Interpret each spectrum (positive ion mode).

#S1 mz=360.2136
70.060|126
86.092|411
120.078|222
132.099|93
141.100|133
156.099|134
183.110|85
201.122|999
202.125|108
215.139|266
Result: Ion C16H30N3O6+, likely [M+H]+ of C16H29N3O6; structure open. This scan alone may not settle the call. RT = 223 s.
Possible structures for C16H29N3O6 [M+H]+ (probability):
Asp-Ile-Leu, CCC(C)C(NC(=O)C(N)CC(=O)O)C(=O)NC(CC(C)C)C(=O)O, p=0.11
Asp-Ile-Ile, CCC(C)C(NC(=O)C(NC(=O)C(N)CC(=O)O)C(C)CC)C(=O)O, p=0.08
Asp-Leu-Leu, CC(C)CC(NC(=O)C(CC(C)C)NC(=O)C(N)CC(=O)O)C(=O)O, p=0.07
Leu-Asp-Leu, CC(C)CC(N)C(=O)NC(CC(=O)O)C(=O)NC(CC(C)C)C(=O)O, p=0.05
Asp-Leu-Ile, CCC(C)C(NC(=O)C(CC(C)C)NC(=O)C(N)CC(=O)O)C(=O)O, p=0.03
not listed, p=0.66
Peaks:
215.139 = C10H19N2O3+
201.122 = C9H17N2O3+

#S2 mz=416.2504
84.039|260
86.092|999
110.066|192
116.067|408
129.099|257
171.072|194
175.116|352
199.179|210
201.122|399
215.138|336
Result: Unassigned. RT = 223 s

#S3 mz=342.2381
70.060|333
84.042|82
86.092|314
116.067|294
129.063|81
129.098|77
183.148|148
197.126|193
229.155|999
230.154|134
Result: [M+H]+ of C17H31N3O4; probably diprotin A, CCC(C)C(N)C(=O)N1CCCC1C(=O)NC(C(=O)O)C(C)CC or a near isomer. RT = 224 s.
Possible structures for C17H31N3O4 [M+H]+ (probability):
diprotin A, CCC(C)C(N)C(=O)N1CCCC1C(=O)NC(C(=O)O)C(C)CC, p=0.20
Leu-Pro-Ile, CCC(C)C(NC(=O)C1CCCN1C(=O)C(N)CC(C)C)C(=O)O, p=0.05
Ile-Pro-Leu, CCC(C)C(N)C(=O)N1CCCC1C(=O)NC(CC(C)C)C(=O)O, p=0.05
not listed, p=0.70
Peaks:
230.154 = C15H20NO+
229.155 = C11H21N2O3+
183.148 = C10H19N2O+

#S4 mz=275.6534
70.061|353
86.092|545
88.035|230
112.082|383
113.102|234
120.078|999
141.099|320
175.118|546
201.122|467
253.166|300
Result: Unassigned. RT = 225 s

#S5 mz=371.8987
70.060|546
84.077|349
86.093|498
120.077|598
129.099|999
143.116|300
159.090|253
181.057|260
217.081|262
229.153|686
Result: No confident match or formula. RT = 225 s

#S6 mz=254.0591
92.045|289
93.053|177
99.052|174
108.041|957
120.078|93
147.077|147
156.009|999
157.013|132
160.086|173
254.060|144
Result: Ion C10H12N3O3S+, likely [M+H]+ of C10H11N3O3S; structure open. RT = 226 s.
Peaks:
254.060 = C10H12N3O3S+ (precursor)
160.086 = C9H10N3+ loss of CH2O3S

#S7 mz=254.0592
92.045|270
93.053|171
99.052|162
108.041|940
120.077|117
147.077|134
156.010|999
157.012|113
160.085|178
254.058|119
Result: Composition C10H12N3O3S+; not identified further. This scan alone may not settle the call. RT = 227 s

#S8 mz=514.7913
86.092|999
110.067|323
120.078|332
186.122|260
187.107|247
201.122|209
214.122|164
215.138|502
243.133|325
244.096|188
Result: Not annotated. RT = 229 s

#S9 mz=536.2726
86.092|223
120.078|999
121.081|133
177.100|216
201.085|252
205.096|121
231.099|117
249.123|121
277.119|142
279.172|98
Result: Ion C25H38N5O8+, likely [M+H]+ of C25H37N5O8; structure open. RT = 229 s.
Peaks:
277.119 = C17H15N3O+•
249.123 = C13H17N2O3+
231.099 = C12H13N3O2+•
205.096 = C11H13N2O2+
201.085 = C6H11N5O3+•
177.100 = C8H11N5+•

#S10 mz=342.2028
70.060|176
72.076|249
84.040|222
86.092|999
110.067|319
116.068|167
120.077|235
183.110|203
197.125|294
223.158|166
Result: Ion formula probably C16H28N3O5+. Another ion of the same compound would help confirm this. Much of the strong signal is not assigned to this ion. RT = 229 s

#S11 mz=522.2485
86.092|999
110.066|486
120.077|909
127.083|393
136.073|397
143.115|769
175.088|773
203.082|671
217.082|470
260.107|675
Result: Not annotated. RT = 229 s

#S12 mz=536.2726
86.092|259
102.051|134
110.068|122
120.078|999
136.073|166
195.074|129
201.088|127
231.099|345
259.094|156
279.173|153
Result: Ion formula probably C25H38N5O8+. RT = 230 s.
Peaks:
279.173 = C20H23O+
259.094 = C13H13N3O3+•
231.099 = C12H13N3O2+•

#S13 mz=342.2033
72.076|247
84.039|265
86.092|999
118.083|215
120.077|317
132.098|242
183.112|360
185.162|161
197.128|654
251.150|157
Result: Composition C16H28N3O5+; not identified further. Another ion of the same compound would help confirm this. RT = 230 s

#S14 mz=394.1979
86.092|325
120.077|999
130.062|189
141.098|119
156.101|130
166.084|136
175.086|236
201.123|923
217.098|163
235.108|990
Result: Ion C19H28N3O6+, likely [M+H]+ of C19H27N3O6; structure open. RT = 231 s.
Possible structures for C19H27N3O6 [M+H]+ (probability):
Asp-Phe-Ile, CCC(C)C(NC(=O)C(Cc1ccccc1)NC(=O)C(N)CC(=O)O)C(=O)O, p=0.17
Asp-Ile-Phe, CCC(C)C(NC(=O)C(N)CC(=O)O)C(=O)NC(Cc1ccccc1)C(=O)O, p=0.04
not listed, p=0.79
Peaks:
201.123 = C9H17N2O3+
175.086 = C10H11N2O+
156.101 = C8H14NO2+

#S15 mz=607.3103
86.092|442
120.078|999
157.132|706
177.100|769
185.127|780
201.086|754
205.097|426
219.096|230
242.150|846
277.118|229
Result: Ion C28H43N6O9+, likely [M+H]+ of C28H42N6O9; structure open. RT = 233 s.
Possible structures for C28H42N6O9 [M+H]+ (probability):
CC(C)CC(NC(=O)C(C)N)C(=O)NCC(=O)NC(Cc1ccccc1)C(=O)NC(CCC(=O)O)C(=O)NC(C)C(=O)O (in silico), p=0.11
not listed, p=0.89
Peaks:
205.097 = C11H13N2O2+
201.086 = C8H13N2O4+
185.127 = C9H17N2O2+
177.100 = C8H11N5+•

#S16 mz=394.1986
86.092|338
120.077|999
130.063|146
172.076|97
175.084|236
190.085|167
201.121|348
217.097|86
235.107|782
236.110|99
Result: Ion C19H28N3O6+, likely [M+H]+ of C19H27N3O6; structure open. This scan alone may not settle the call. RT = 238 s.
Possible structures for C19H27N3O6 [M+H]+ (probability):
Asp-Leu-Phe, CC(C)CC(NC(=O)C(N)CC(=O)O)C(=O)NC(Cc1ccccc1)C(=O)O, p=0.17
Leu-Asp-Phe, CC(C)CC(N)C(=O)NC(CC(=O)O)C(=O)NC(Cc1ccccc1)C(=O)O, p=0.11
Asp-Ile-Phe, CCC(C)C(NC(=O)C(N)CC(=O)O)C(=O)NC(Cc1ccccc1)C(=O)O, p=0.06
Glu-Val-Phe, CC(C)C(NC(=O)C(N)CCC(=O)O)C(=O)NC(Cc1ccccc1)C(=O)O, p=0.03
not listed, p=0.63
Peaks:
235.107 = C12H15N2O3+
217.097 = C12H13N2O2+
190.085 = C11H12NO2+
172.076 = C11H10NO+

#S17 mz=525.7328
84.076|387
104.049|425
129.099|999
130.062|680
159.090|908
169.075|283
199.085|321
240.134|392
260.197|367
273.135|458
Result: By mass alone: 104.049 C7H6N+. RT = 240 s

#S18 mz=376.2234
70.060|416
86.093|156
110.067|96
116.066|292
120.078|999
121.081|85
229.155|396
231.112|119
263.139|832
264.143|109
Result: Ion formula probably C20H30N3O4+. RT = 241 s.
Possible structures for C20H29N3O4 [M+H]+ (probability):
Ile-Pro-Phe, CCC(C)C(N)C(=O)N1CCCC1C(=O)NC(Cc1ccccc1)C(=O)O, p=0.07
Leu-Pro-Phe, CC(C)CC(N)C(=O)N1CCCC1C(=O)NC(Cc1ccccc1)C(=O)O, p=0.06
not listed, p=0.87
Peaks:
263.139 = C14H19N2O3+
231.112 = C13H15N2O2+
229.155 = C11H21N2O3+

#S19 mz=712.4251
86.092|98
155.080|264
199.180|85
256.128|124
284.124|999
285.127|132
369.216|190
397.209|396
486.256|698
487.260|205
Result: Ion C33H58N7O10+, likely [M+H]+ of C33H57N7O10; structure open. RT = 243 s.
Peaks:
369.216 = C22H29N2O3+
256.128 = C11H18N3O4+
199.180 = C11H23N2O+
155.080 = C5H9N5O+•

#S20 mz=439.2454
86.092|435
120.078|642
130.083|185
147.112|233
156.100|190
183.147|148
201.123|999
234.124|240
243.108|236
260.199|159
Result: By mass alone: 147.112 C6H15N2O2+. RT = 245 s

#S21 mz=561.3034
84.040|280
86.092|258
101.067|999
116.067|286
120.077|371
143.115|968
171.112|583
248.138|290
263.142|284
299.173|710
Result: Ion C27H41N6O7+, likely [M+H]+ of C27H40N6O7; structure open. Likely class: Polypeptides. RT = 252 s.
Possible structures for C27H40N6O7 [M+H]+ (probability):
CC(C)CC(NC(=O)CN)C(=O)NC(CCC(N)=O)C(=O)NC(Cc1ccccc1)C(=O)N1CCCC1C(=O)O (in silico), p=0.15
CCC(C)C(NC(=O)CN)C(=O)NC(CCC(N)=O)C(=O)NC(Cc1ccccc1)C(=O)N1CCCC1C(=O)O (in silico), p=0.06
not listed, p=0.79
Peaks:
263.142 = C19H19O+
248.138 = C13H18N3O2+
171.112 = C8H15N2O2+

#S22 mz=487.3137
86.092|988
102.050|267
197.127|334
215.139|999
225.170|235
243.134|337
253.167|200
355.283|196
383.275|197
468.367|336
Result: Ion C23H43N4O7+, likely [M+H]+ of C23H42N4O7; structure open. RT = 264 s

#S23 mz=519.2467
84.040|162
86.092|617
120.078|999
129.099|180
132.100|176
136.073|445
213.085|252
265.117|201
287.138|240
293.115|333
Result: Unassigned. RT = 265 s

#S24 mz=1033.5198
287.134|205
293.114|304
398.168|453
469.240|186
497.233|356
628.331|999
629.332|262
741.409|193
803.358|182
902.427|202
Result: Ion formula probably C47H73N10O16+. RT = 266 s

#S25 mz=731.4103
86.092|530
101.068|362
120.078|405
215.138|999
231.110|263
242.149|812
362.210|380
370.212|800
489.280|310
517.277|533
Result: Ion C35H55N8O9+, likely [M+H]+ of C35H54N8O9; structure open. RT = 274 s.
Peaks:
370.212 = C21H28N3O3+
362.210 = C24H28NO2+
242.149 = C11H20N3O3+
231.110 = C9H11N8+
215.138 = C10H19N2O3+

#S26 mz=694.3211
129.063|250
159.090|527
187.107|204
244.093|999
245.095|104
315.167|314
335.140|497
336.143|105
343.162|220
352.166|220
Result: Ion C34H44N7O9+, likely [M+H]+ of C34H43N7O9; structure open. RT = 275 s.
Peaks:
187.107 = C8H15N2O3+

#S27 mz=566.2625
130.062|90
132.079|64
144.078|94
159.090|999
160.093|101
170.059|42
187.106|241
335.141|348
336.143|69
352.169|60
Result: Ion C29H36N5O7+, likely [M+H]+ of C29H35N5O7; structure open. RT = 277 s

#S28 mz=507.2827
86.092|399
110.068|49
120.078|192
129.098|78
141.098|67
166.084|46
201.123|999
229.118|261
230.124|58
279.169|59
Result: Tentatively CC(C)CC(NC(=O)C(NC(=O)C(N)CCC(=O)O)C(C)C)C(=O)NC(Cc1ccccc1)C(=O)O or a related isomer (C25H38N4O7, [M+H]+). Likely class: Polypeptides. RT = 280 s.
Peaks:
279.169 = C15H23N2O3+
229.118 = C10H17N2O4+
201.123 = C9H17N2O3+

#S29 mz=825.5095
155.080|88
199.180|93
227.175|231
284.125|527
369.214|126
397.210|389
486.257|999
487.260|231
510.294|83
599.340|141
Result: Ion formula probably C39H69N8O11+. RT = 281 s.
Peaks:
486.257 = C26H36N3O6+
369.214 = C18H25N8O+
284.125 = C13H14N7O+
227.175 = C12H23N2O2+
199.180 = C11H23N2O+

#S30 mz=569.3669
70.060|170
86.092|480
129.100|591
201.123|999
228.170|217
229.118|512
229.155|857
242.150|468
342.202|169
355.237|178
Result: Ion C27H49N6O7+, likely [M+H]+ of C27H48N6O7; structure open. RT = 316 s.
Peaks:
342.202 = C16H28N3O5+
229.155 = C11H21N2O3+
228.170 = C11H22N3O2+
201.123 = C9H17N2O3+

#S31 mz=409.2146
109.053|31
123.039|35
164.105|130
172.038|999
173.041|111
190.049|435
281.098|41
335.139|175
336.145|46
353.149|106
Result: Mass differences fit C4H8 to 353.149. Candidate ion formulas, none certain: C19H34N2NaO4S+ (score 0.09, explains 91%). RT = 384 s

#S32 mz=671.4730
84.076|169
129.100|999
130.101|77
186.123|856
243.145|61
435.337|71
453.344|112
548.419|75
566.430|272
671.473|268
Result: Ion C33H63N6O8+, likely [M+H]+ of C33H62N6O8; structure open. RT = 408 s.
Peaks:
671.473 = C33H63N6O8+ (precursor)
243.145 = C10H19N4O3+
186.123 = C8H16N3O2+

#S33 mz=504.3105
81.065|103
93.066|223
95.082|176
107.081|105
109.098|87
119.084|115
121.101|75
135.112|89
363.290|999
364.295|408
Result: Ion formula probably C23H48NNaO7P+. This scan alone may not settle the call. RT = 458 s.
Peaks:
121.101 = C9H13+
119.084 = C9H11+

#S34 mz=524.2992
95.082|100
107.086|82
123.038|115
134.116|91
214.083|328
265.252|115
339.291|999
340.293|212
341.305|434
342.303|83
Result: Composition C24H47NO9P+; not identified further. RT = 461 s

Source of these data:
Organism or sample type: Homo sapiens
Mass spectrometer: maXis
Method: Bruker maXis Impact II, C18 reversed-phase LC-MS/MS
Extract: ethyl acetate and methanol
Material: sputum
Clinical group: cystic fibrosis
Study: Longitudinal CF Sputum Samples
Tags: Cystic Fibrosis
MassIVE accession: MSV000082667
